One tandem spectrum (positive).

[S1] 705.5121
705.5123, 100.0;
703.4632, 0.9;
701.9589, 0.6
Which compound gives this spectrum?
Ion formula probably C36H74NaO11+. Another ion of the same compound would help confirm this. RT = 7.6 min
